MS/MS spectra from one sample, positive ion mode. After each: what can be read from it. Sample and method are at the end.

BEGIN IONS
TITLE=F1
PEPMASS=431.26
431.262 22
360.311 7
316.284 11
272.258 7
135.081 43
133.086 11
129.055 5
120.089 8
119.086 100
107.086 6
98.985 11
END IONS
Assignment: Fragments with one fitting formula: 119.086 C9H11+, 107.086 C8H11+. No confident formula. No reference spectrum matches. RT 1294 s.

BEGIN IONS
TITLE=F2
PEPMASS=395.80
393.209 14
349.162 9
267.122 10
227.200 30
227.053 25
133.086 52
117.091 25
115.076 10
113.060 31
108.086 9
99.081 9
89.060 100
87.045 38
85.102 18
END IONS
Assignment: Fragments with one fitting formula: 117.091 C6H13O2+, 115.076 C6H11O2+, 113.060 C6H9O2+, 99.081 C6H11O+, 89.060 C4H9O2+, 87.045 C4H7O2+, 85.102 C6H13+. No confident formula. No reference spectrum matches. RT 1294 s.

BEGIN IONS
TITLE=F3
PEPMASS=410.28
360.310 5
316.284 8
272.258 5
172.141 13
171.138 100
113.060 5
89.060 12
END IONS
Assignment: Fragments with one fitting formula: 113.060 C6H9O2+, 89.060 C4H9O2+. No confident formula. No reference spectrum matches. RT 1297 s.

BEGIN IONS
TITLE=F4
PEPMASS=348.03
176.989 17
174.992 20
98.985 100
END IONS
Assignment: No confident formula. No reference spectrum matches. RT 1298 s.

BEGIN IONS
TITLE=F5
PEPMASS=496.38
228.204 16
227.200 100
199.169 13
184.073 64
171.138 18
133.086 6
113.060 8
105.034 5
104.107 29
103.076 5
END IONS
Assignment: Fragments with one fitting formula: 113.060 C6H9O2+, 104.107 C5H14NO+, 103.076 C5H11O2+. No confident formula. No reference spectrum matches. RT 1298 s.

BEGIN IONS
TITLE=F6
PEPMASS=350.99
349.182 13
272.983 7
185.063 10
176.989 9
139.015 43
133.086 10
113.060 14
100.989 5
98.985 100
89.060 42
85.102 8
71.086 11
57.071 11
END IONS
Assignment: Fragments with one fitting formula: 113.060 C6H9O2+, 89.060 C4H9O2+, 85.102 C6H13+, 71.086 C5H11+. No confident formula. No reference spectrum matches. RT 1300 s.

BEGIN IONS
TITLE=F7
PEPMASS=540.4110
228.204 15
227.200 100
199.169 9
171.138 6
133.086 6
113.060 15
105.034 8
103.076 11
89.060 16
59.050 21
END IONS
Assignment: Fragments with one fitting formula: 113.060 C6H9O2+, 103.076 C5H11O2+, 89.060 C4H9O2+, 59.050 C3H7O+. No confident formula. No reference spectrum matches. RT 1302 s.

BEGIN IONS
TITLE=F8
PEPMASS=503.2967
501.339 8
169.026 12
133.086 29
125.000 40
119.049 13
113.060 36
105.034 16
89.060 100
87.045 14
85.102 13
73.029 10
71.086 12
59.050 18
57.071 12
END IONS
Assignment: Fragments with one fitting formula: 113.060 C6H9O2+, 89.060 C4H9O2+, 87.045 C4H7O2+, 85.102 C6H13+, 73.029 C3H5O2+, 71.086 C5H11+, 59.050 C3H7O+, 57.071 C4H9+. No confident formula. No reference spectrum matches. RT 1303 s.

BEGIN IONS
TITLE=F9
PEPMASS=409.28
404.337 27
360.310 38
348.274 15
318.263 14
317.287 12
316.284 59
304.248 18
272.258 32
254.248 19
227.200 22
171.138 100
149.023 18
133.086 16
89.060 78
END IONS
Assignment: Fragments with one fitting formula: 89.060 C4H9O2+. No confident formula. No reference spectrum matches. RT 1303 s.

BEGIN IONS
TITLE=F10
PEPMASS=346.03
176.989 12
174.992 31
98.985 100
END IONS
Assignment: No confident formula. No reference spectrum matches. RT 1304 s.

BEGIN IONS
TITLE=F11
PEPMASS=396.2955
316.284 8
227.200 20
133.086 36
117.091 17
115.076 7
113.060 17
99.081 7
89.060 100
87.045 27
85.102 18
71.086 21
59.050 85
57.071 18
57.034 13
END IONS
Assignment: Fragments with one fitting formula: 117.091 C6H13O2+, 115.076 C6H11O2+, 113.060 C6H9O2+, 99.081 C6H11O+, 89.060 C4H9O2+, 87.045 C4H7O2+, 85.102 C6H13+, 71.086 C5H11+, 59.050 C3H7O+. No confident formula. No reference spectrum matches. RT 1304 s.

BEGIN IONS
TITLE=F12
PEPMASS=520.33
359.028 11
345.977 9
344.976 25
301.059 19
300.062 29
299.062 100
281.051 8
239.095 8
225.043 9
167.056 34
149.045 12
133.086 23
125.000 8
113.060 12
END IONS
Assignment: Reads as siloxane background ion. Estimated probability 0.95. RT 1304 s.

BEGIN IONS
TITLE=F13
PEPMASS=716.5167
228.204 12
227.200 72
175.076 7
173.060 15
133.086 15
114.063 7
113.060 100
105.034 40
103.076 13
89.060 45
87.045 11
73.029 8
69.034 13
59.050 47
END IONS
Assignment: Fragments with one fitting formula: 113.060 C6H9O2+, 103.076 C5H11O2+, 89.060 C4H9O2+, 87.045 C4H7O2+, 73.029 C3H5O2+, 69.034 C4H5O+, 59.050 C3H7O+. No confident formula. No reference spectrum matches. RT 1304 s.

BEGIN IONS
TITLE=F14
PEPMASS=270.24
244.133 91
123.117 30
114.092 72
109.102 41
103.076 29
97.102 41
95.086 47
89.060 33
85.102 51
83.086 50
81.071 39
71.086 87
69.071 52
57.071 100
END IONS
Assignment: Fragments with one fitting formula: 69.071 C5H9+. No confident formula. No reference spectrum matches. RT 1304 s.

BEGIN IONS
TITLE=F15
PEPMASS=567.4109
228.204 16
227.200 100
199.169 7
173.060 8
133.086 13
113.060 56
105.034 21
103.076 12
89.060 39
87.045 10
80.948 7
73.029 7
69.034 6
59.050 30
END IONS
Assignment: Fragments with one fitting formula: 113.060 C6H9O2+, 103.076 C5H11O2+, 89.060 C4H9O2+, 87.045 C4H7O2+, 73.029 C3H5O2+, 69.034 C4H5O+, 59.050 C3H7O+. No confident formula. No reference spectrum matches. RT 1305 s.

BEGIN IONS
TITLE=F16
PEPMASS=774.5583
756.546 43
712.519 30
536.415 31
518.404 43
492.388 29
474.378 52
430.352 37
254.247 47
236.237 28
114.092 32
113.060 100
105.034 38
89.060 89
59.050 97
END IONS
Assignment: Fragments with one fitting formula: 114.092 C6H12NO+, 113.060 C6H9O2+, 89.060 C4H9O2+, 59.050 C3H7O+. No confident formula. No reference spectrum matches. RT 1305 s.

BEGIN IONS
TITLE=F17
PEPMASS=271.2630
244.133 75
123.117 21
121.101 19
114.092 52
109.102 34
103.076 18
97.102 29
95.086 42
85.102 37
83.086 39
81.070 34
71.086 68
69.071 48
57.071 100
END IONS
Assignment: Fragments with one fitting formula: 103.076 C5H11O2+, 97.102 C7H13+, 85.102 C6H13+, 83.086 C6H11+, 71.086 C5H11+, 69.071 C5H9+. No confident formula. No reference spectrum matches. RT 1305 s.

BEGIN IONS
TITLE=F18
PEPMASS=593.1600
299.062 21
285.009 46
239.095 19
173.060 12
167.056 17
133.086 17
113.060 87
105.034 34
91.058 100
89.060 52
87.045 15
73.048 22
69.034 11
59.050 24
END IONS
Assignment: Fragments with one fitting formula: 113.060 C6H9O2+, 89.060 C4H9O2+, 87.045 C4H7O2+, 69.034 C4H5O+, 59.050 C3H7O+. No confident formula. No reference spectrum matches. RT 1306 s.

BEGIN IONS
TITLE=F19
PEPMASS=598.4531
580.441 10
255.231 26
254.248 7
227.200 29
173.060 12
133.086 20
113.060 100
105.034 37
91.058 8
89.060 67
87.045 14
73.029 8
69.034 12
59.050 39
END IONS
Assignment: Fragments with one fitting formula: 113.060 C6H9O2+, 89.060 C4H9O2+, 87.045 C4H7O2+, 73.029 C3H5O2+, 69.034 C4H5O+, 59.050 C3H7O+. No confident formula. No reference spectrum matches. RT 1306 s.

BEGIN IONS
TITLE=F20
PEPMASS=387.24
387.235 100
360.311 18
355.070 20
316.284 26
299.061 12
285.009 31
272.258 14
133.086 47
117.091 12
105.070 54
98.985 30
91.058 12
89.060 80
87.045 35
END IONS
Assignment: Fragments with one fitting formula: 117.091 C6H13O2+, 105.070 C8H9+, 89.060 C4H9O2+, 87.045 C4H7O2+. No confident formula. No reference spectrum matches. RT 1306 s.

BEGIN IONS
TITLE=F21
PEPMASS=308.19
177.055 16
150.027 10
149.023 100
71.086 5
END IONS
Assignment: Fragments with one fitting formula: 71.086 C5H11+. No confident formula. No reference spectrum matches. RT 1306 s.

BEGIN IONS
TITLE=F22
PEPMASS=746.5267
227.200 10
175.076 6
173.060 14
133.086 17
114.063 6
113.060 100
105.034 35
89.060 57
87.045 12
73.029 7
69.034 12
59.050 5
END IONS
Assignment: Fragments with one fitting formula: 113.060 C6H9O2+, 89.060 C4H9O2+, 87.045 C4H7O2+, 73.029 C3H5O2+, 69.034 C4H5O+, 59.050 C3H7O+. No confident formula. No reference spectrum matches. RT 1306 s.

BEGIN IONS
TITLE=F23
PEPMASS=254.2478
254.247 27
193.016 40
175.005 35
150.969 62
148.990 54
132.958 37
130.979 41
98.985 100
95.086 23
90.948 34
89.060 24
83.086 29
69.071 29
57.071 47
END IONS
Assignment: Fragments with one fitting formula: 95.086 C7H11+, 83.086 C6H11+, 69.071 C5H9+, 57.071 C4H9+. No confident formula. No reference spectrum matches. RT 1306 s.

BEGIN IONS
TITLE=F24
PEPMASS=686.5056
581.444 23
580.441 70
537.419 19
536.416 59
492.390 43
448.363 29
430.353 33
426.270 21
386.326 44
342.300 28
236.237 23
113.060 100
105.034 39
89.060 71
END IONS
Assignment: Fragments with one fitting formula: 113.060 C6H9O2+, 89.060 C4H9O2+. No confident formula. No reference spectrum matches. RT 1306 s.

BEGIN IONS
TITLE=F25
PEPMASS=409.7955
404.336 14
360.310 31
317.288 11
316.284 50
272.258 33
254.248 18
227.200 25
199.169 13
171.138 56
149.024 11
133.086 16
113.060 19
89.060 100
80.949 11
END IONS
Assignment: Fragments with one fitting formula: 113.060 C6H9O2+, 89.060 C4H9O2+. No confident formula. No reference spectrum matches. RT 1307 s.

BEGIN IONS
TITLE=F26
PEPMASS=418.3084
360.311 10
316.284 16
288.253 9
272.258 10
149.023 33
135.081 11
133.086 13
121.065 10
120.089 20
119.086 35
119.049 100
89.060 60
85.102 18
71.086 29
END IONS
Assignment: Fragments with one fitting formula: 121.065 C8H9O+, 119.086 C9H11+, 89.060 C4H9O2+, 85.102 C6H13+, 71.086 C5H11+. No confident formula. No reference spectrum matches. RT 1307 s.

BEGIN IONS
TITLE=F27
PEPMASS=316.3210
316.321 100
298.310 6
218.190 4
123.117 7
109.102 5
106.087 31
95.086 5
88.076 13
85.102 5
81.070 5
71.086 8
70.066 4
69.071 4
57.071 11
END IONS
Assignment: Fragments with one fitting formula: 109.102 C8H13+, 106.087 C4H12NO2+, 95.086 C7H11+, 88.076 C4H10NO+, 85.102 C6H13+, 81.070 C6H9+, 71.086 C5H11+, 70.066 C4H8N+, 69.071 C5H9+. No confident formula. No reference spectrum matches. RT 1307 s.

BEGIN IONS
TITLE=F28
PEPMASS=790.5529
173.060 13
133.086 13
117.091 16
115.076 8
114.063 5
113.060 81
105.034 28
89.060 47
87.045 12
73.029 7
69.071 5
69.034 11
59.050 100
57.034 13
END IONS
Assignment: Fragments with one fitting formula: 117.091 C6H13O2+, 115.076 C6H11O2+, 113.060 C6H9O2+, 89.060 C4H9O2+, 87.045 C4H7O2+, 73.029 C3H5O2+, 69.071 C5H9+, 69.034 C4H5O+, 59.050 C3H7O+. No confident formula. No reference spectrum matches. RT 1308 s.

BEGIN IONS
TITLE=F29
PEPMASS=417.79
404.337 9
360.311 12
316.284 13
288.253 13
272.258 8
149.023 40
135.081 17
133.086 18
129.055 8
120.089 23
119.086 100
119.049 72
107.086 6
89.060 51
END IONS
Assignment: Fragments with one fitting formula: 129.055 C6H9O3+, 119.086 C9H11+, 107.086 C8H11+, 89.060 C4H9O2+. No confident formula. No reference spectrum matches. RT 1309 s.

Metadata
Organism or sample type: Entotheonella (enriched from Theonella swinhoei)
MS platform: Q Exactive
Title: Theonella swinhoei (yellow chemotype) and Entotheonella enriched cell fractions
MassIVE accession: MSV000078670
